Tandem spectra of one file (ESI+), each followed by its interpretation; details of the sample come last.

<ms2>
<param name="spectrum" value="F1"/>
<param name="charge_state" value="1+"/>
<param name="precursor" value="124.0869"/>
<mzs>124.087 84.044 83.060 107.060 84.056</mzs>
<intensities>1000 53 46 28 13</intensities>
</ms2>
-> The ion is C6H10N3+. Estimated probability 1.00. Retention time: 9.5 min.
Peak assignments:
  83.060 = C4H7N2+
  84.056 = C3H6N3+
  107.060 = C6H7N2+
  124.087 = C6H10N3+ (precursor)

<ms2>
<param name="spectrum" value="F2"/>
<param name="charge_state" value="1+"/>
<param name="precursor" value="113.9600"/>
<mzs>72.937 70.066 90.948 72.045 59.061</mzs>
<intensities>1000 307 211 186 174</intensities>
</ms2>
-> Reads as inorganic or metal-containing ion. This scan alone may not settle the call. Estimated probability 0.78. Retention time: 9.4 min.

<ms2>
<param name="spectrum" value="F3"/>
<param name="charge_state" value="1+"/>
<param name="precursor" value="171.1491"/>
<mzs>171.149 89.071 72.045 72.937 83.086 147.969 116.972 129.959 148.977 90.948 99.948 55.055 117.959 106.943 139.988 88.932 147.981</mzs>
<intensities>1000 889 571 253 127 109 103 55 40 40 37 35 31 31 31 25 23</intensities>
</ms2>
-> [M+H]+ of C9H18N2O; best candidate, uncertain: 3-Cyclohexyl-1,1-dimethylurea, CN(C)C(=O)NC1CCCCC1. Estimated probability 0.59. Retention time: 9.5 min.
Ranked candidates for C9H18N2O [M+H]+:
  3-Cyclohexyl-1,1-dimethylurea, CN(C)C(=O)NC1CCCCC1 (59%)
  none of these (41%)
Peak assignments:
  72.045 = C3H6NO+
  83.086 = C6H11+
  89.071 = C3H9N2O+
  171.149 = C9H19N2O+ (precursor)

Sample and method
Organism or sample type: Rattus
MS platform: Q Exactive
Preparation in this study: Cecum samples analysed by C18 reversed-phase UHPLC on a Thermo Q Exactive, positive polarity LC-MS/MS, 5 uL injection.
Material: cecum
Method: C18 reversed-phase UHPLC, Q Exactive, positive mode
Dataset: SEED - Rat Cecum
